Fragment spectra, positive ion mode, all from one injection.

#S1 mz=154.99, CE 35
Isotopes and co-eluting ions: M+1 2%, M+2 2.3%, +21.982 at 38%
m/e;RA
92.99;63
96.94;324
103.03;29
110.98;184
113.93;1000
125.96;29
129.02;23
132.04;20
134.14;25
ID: Reads as inorganic or metal-containing ion. RT 2.1 min.

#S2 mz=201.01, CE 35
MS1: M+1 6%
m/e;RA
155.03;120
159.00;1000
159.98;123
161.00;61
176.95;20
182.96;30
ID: Reads as inorganic or metal-containing ion. This scan alone may not settle the call. RT 2.1 min.

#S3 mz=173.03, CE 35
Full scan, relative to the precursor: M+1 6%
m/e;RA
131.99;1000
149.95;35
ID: Reads as inorganic or metal-containing ion. RT 2.1 min.

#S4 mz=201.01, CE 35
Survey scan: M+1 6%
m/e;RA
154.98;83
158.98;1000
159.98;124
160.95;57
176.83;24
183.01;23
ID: Reads as inorganic or metal-containing ion. This scan alone may not settle the call. RT 2.2 min.

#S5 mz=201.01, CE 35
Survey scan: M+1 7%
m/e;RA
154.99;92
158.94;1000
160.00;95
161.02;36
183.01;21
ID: Reads as inorganic or metal-containing ion. RT 2.2 min.

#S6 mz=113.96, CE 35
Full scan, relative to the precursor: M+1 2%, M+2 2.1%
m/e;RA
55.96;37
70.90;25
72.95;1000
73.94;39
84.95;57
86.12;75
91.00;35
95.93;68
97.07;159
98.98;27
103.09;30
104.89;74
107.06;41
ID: Reads as inorganic or metal-containing ion. RT 2.2 min.

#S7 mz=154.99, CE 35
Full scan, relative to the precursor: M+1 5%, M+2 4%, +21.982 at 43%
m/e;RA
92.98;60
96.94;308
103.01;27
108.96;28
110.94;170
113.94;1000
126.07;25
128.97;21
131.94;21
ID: Reads as inorganic or metal-containing ion. RT 2.2 min.

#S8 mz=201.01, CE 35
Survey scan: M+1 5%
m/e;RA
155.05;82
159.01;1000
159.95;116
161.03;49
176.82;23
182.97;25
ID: Reads as inorganic or metal-containing ion. This scan alone may not settle the call. RT 2.2 min.

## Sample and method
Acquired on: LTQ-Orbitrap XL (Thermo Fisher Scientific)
Sample metadata: blank injection
Data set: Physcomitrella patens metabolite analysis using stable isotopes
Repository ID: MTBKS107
